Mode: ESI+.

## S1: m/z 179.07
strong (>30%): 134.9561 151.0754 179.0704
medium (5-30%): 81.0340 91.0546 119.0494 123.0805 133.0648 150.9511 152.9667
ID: Small ions: 91.0546 C7H7+, 81.0340 C5H5O+. Retention time: 1.8 min.

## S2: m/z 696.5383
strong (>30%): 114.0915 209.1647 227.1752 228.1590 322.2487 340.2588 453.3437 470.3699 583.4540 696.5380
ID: No confident match or formula. Retention time: 1.8 min.

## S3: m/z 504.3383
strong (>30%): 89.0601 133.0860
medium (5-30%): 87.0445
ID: Small ions: 89.0601 C4H9O2+, 87.0445 C4H7O2+. Retention time: 1.8 min.

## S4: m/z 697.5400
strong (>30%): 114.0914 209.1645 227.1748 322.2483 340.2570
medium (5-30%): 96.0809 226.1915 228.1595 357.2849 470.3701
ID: Ion C36H70N7O6+, likely [M+H]+ of C36H69N7O6; structure open. What was isolated is the M+1 isotope of that ion. Estimated probability 0.71. Retention time: 1.8 min.

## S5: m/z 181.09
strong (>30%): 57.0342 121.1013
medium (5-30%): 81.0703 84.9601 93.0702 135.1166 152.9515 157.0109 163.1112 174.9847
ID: Unassigned. Retention time: 1.8 min.

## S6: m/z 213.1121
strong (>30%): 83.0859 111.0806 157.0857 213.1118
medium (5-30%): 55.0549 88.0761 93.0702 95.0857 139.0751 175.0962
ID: Small ions: 95.0857 C7H11+, 93.0702 C7H9+, 88.0761 C4H10NO+, 83.0859 C6H11+, 55.0549 C4H7+. Retention time: 1.9 min.

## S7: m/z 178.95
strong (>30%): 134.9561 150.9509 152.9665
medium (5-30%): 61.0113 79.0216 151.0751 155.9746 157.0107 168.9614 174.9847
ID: Likely inorganic or metal-containing ion. Estimated probability 0.80. Retention time: 1.9 min.

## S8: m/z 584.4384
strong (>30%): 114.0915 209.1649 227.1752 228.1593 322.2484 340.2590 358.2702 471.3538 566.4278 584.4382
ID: Unassigned. Retention time: 1.9 min.

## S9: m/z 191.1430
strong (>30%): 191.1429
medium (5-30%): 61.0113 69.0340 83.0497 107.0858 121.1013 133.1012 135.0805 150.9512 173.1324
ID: Small ions: 173.1324 C13H17+, 107.0858 C8H11+, 83.0497 C5H7O+, 69.0340 C4H5O+. Retention time: 1.9 min.

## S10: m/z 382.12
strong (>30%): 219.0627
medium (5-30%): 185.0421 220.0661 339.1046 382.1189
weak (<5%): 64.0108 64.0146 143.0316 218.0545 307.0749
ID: Ion C16H22NaO9+, likely [M+Na]+ of C16H22O9; structure open. Class: Organooxygen compounds. What was isolated is the M+1 isotope of that ion. Estimated probability 0.85. Retention time: 1.9 min.

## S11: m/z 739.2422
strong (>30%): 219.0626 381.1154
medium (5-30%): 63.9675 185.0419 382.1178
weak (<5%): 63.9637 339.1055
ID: No confident match or formula. Retention time: 1.9 min.

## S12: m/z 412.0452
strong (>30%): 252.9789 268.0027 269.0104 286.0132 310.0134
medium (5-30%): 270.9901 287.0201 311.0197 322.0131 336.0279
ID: Likely metal adduct ion. Estimated probability 0.51. Retention time: 1.9 min.

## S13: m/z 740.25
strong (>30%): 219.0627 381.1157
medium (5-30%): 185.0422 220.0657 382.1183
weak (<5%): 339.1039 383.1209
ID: Best ion formula, uncertain: C32H44NaO18+. What was isolated is the M+1 isotope of that ion. Estimated probability 0.70. Retention time: 1.9 min.

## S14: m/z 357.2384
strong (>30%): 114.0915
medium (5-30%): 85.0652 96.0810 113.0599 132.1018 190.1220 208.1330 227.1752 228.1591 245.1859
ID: Small ions: 96.0810 C6H10N+, 85.0652 C5H9O+. Retention time: 2.0 min.

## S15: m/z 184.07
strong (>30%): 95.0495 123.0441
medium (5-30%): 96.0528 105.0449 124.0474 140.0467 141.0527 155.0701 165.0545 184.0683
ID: Small ions: 105.0449 C6H5N2+. Retention time: 2.0 min.

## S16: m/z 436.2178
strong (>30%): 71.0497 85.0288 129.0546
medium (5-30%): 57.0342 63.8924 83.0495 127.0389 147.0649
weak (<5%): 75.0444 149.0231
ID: Small ions: 85.0288 C4H5O2+, 83.0495 C5H7O+, 71.0497 C4H7O+, 57.0342 C3H5O+. Retention time: 2.0 min.

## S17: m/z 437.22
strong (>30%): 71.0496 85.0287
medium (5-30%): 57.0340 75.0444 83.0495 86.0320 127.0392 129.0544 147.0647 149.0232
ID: Small ions: 85.0287 C4H5O2+, 83.0495 C5H7O+, 75.0444 C3H7O2+, 71.0496 C4H7O+, 57.0340 C3H5O+. Retention time: 2.0 min.

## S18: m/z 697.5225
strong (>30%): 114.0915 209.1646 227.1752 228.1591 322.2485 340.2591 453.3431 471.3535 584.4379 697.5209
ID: Unknown. Retention time: 2.0 min.

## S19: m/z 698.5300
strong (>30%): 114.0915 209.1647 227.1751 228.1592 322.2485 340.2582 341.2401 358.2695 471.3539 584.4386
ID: [M+H]+ of C36H68N6O7; best candidate, uncertain: NCCCCCC(=O)NCCCCCC(=O)NCCCCCC(=O)NCCCCCC(=O)NCCCCCC(=O)NCCCCCC(=O)O. What was isolated is the M+1 isotope of that ion. Estimated probability 0.59. Retention time: 2.0 min.

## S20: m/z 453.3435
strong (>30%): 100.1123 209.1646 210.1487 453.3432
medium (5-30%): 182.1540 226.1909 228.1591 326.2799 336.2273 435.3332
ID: Small ions: 100.1123 C6H14N+. Retention time: 2.0 min.

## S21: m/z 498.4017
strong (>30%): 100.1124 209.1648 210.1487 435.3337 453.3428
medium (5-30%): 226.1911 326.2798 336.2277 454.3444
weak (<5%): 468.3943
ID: Small ions: 100.1124 C6H14N+. Retention time: 2.1 min.

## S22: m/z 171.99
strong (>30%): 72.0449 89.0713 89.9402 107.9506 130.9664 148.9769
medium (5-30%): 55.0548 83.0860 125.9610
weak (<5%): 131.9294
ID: Likely inorganic or metal-containing ion. Estimated probability 0.80. Retention time: 2.1 min.

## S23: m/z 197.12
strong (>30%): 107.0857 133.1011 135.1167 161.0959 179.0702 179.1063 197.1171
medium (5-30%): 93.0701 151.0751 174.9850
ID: Not annotated. Retention time: 2.1 min.

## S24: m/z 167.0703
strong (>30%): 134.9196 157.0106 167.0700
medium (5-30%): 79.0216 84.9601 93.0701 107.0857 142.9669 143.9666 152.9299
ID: Small ions: 107.0857 C8H11+, 93.0701 C7H9+. Retention time: 2.1 min.

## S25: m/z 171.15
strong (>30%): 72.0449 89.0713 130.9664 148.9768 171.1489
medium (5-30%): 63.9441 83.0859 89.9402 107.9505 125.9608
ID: Small ions: 89.0713 C3H9N2O+, 83.0859 C6H11+, 72.0449 C3H6NO+. Retention time: 2.1 min.

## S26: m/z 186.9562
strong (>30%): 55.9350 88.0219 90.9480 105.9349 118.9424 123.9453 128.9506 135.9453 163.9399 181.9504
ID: Likely inorganic or metal-containing ion. Estimated probability 0.80. Retention time: 2.1 min.

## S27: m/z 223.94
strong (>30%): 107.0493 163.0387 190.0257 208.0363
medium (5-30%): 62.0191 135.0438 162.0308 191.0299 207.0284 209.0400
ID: Likely inorganic or metal-containing ion. This scan alone may not settle the call. Estimated probability 0.77. Retention time: 2.1 min.

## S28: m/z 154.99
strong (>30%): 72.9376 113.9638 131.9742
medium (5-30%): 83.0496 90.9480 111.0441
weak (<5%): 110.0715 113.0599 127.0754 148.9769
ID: Likely inorganic or metal-containing ion. Estimated probability 0.80. Retention time: 2.1 min.

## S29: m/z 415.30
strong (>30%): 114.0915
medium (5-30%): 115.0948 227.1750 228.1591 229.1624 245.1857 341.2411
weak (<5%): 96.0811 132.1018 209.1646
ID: Best ion formula, uncertain: C21H40N3O5+. What was isolated is the M+1 isotope of that ion. Estimated probability 0.73. Retention time: 2.1 min.

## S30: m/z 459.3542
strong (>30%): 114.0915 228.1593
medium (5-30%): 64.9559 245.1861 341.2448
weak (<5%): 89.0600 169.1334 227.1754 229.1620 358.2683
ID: No annotation. Retention time: 2.1 min.

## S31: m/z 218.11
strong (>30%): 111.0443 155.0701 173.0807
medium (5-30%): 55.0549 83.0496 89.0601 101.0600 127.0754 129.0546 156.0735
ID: [M+H]+ of C10H16O5; best candidate, uncertain: Lactone G (AA-DEG), O=C1CCCCC(=O)OCCOCCO1. What was isolated is the M+1 isotope of that ion. Estimated probability 0.57. Retention time: 2.1 min.

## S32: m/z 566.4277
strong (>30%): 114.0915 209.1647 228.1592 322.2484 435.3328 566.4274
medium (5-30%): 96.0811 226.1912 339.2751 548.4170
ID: Small ions: 96.0811 C6H10N+. Retention time: 2.1 min.

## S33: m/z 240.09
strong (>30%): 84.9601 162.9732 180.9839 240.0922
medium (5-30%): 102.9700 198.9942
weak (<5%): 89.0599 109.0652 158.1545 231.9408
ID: Likely inorganic or metal-containing ion. Estimated probability 0.80. Retention time: 2.1 min.

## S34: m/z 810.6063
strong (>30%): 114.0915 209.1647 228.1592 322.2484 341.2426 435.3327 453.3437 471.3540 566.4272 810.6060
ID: No confident match or formula. Retention time: 2.2 min.

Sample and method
Sample origin: Euphorbiaceae
Mass spectrometer: Q-Exactive Plus
Preparation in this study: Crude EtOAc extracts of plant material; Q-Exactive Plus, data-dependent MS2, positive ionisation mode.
Method: Q-Exactive Plus, ddMS2, positive mode
Extract: ethyl acetate
Setting: New Caledonia
Material: plant crude extract
Title: New Caledonian Euphorbiaceae part1
Tags: euphorbiaceae, new-caledonia
MassIVE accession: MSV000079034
